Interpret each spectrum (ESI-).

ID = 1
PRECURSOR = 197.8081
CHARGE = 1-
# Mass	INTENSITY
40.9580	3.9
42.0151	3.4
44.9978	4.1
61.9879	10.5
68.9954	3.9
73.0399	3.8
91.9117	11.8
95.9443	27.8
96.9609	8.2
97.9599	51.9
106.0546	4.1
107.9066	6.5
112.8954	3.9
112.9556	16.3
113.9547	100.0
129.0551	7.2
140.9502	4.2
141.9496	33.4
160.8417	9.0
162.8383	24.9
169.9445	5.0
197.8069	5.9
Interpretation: Reads as inorganic or metal-containing ion. The spectrum may be mixed. RT = 6.4 min Collision energy 35.

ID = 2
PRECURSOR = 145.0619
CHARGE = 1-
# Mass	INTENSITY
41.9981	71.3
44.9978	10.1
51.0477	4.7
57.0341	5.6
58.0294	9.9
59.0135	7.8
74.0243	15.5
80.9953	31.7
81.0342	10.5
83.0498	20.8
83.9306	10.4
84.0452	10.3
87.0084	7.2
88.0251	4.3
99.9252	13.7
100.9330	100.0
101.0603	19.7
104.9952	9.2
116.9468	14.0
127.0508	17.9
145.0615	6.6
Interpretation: C5H9N2O3-; most likely C5H10N2O3 as [M-H]-. No structure assigned. The spectrum may be mixed. RT = 6.4 min Collision energy 35.

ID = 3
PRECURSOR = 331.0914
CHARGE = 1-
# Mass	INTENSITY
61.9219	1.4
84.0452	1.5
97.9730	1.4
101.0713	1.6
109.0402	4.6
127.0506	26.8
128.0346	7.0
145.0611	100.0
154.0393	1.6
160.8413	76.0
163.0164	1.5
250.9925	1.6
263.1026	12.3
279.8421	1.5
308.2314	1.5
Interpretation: Likely Phenylacetylglutamine, NC(=O)CCC(NC(=O)Cc1ccccc1)C(=O)O (C13H16N2O4, [M-H+HCOONa]-). Class: Carboxylic acids and derivatives. This ion alone may not settle the call. RT = 6.5 min Collision energy 35.
Peak formulas, by exact mass: 109.0402: C5H5N2O-; 127.0506: C5H7N2O2-; 128.0346: C5H6NO3-; 145.0611: C5H9N2O3-; 263.1026: C13H15N2O4- (loss of CHNaO2)

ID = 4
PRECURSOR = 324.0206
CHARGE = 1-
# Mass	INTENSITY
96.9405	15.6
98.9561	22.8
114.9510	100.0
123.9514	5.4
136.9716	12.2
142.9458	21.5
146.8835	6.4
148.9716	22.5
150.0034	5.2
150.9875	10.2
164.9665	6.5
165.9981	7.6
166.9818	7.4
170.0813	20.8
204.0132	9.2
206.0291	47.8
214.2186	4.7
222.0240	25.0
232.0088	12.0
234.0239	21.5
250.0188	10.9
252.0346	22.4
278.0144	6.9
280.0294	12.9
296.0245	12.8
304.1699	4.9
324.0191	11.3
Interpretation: Mass differences fit CO to 296.0245, CO2 to 280.0294, C2H2O3 to 250.0188. No formula scored well. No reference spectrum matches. RT = 6.5 min Collision energy 35.

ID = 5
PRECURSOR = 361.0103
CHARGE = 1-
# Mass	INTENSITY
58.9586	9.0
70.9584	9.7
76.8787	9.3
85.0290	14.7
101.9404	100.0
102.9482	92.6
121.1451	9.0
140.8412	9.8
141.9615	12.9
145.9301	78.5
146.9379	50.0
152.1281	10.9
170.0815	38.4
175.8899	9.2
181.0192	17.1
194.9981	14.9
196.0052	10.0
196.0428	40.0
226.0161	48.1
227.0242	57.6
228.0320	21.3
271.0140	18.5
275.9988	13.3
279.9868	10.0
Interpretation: No formula scored well. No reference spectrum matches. RT = 6.5 min Collision energy 35.

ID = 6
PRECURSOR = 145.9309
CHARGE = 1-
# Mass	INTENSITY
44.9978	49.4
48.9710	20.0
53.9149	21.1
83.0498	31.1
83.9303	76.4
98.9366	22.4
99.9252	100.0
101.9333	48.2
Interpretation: Reads as inorganic or metal-containing ion. RT = 6.5 min Collision energy 35.

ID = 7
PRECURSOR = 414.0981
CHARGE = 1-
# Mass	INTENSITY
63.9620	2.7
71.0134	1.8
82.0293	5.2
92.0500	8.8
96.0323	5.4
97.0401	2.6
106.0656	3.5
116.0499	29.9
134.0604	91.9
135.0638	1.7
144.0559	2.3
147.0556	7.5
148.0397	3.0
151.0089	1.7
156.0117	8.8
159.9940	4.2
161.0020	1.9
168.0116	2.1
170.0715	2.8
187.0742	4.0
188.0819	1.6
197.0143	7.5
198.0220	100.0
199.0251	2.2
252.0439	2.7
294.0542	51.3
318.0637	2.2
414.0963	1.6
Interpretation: Tentatively Cc1cc(NS(=O)(=O)c2ccc(NC3OC(CO)C(O)C(O)C3O)cc2)no1 or a related isomer (C16H21N3O8S, [M-H]-). Class: Benzene and substituted derivatives. RT = 6.5 min Collision energy 35.
Peak formulas, by exact mass: 82.0293: C4H4NO-; 92.0500: C6H6N-; 116.0499: C8H6N-; 134.0604: C8H8NO-; 147.0556: C8H7N2O-; 156.0117: C6H6NO2S-; 198.0220: C8H8NO3S-; 294.0542: C12H12N3O4S-; 414.0963: precursor
Possible structures for C16H21N3O8S [M-H]- (probability): Cc1cc(NS(=O)(=O)c2ccc(NC3OC(CO)C(O)C(O)C3O)cc2)no1 0.31; other 0.69

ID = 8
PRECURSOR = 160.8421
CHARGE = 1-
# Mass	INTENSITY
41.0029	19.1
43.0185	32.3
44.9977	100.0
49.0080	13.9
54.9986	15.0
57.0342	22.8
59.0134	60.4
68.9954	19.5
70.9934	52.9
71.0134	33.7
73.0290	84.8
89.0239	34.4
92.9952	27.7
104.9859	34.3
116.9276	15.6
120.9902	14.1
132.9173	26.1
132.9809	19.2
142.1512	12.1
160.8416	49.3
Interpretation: No formula scored well. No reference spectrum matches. RT = 6.5 min Collision energy 35.

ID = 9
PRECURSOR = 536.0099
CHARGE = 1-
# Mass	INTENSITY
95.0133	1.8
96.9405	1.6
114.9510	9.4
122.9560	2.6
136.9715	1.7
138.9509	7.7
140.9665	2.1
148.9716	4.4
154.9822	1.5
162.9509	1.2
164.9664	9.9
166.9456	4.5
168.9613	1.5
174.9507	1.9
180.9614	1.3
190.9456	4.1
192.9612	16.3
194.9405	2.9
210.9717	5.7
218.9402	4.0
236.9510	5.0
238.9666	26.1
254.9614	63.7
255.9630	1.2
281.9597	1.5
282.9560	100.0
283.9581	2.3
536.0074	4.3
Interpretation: Reads as inorganic or metal-containing ion. RT = 6.6 min Collision energy 35.

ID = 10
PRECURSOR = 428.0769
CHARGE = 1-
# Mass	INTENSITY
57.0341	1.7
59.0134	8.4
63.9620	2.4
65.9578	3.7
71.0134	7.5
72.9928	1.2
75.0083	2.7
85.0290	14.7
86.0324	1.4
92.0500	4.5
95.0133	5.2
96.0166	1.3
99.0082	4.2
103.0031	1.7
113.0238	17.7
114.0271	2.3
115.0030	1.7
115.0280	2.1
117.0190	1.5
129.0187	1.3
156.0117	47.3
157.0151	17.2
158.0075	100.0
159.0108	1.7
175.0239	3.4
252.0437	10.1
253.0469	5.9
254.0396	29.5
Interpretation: Composition C16H18N3O9S-; not identified further. RT = 6.6 min Collision energy 35.
Peak formulas, by exact mass: 59.0134: C2H3O2-; 71.0134: C3H3O2-; 85.0290: C4H5O2-; 92.0500: C6H6N-; 95.0133: C5H3O2-; 99.0082: C4H3O3-; 113.0238: C5H5O3-; 156.0117: C6H6NO2S-; 252.0437: C10H10N3O3S-

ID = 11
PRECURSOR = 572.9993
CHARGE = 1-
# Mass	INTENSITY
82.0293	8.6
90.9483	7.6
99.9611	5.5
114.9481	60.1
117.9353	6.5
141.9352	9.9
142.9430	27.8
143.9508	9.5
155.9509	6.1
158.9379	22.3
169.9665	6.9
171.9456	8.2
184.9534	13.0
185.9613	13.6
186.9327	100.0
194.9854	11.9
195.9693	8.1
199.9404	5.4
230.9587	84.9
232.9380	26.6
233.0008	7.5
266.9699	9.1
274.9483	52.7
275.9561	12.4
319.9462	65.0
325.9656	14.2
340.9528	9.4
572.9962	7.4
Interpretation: Reads as inorganic or metal-containing ion. RT = 6.6 min Collision energy 35.

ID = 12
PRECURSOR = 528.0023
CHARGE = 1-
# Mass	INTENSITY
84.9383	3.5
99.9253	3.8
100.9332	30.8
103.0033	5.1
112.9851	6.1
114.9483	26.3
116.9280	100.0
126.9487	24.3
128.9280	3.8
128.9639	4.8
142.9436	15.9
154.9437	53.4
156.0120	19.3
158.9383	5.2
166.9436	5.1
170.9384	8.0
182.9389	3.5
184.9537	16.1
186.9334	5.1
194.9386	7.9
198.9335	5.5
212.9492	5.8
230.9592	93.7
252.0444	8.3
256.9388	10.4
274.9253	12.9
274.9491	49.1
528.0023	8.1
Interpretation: Reads as inorganic or metal-containing ion. RT = 6.6 min Collision energy 35.

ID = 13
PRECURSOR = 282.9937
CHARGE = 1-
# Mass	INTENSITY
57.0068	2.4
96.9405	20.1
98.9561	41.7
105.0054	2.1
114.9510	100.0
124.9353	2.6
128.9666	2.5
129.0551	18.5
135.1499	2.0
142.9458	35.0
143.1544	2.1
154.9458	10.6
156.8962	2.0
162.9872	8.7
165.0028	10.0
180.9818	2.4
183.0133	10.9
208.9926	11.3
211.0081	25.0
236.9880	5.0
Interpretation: Mass differences fit C2H2O3 to 208.9926. No formula scored well. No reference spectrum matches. RT = 6.6 min Collision energy 35.

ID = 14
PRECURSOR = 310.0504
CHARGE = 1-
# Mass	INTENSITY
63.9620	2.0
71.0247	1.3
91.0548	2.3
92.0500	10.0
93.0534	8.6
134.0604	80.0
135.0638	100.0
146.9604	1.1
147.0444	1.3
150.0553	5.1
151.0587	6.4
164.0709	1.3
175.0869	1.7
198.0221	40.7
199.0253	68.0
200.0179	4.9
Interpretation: Best ion formula, uncertain: C12H12N3O5S-. RT = 6.6 min Collision energy 35.

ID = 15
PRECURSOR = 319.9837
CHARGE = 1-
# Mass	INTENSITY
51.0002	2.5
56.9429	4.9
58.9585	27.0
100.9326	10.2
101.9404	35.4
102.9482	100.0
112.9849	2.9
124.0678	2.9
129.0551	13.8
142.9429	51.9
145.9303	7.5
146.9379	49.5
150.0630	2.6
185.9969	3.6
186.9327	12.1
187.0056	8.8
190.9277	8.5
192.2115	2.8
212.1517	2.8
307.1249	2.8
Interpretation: Reads as inorganic or metal-containing ion. RT = 6.6 min Collision energy 35.

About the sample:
Species: Homo sapiens
MS platform: Thermo Orbitrap Fusion Lumos Tribrid
Time: day 28 after CAR T infusion
Material: bone marrow serum
Treatment: CD19 CAR T cell therapy
Clinical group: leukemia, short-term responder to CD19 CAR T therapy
Method: reversed-phase negative
Sample: sample source: Bone marrow serum
Data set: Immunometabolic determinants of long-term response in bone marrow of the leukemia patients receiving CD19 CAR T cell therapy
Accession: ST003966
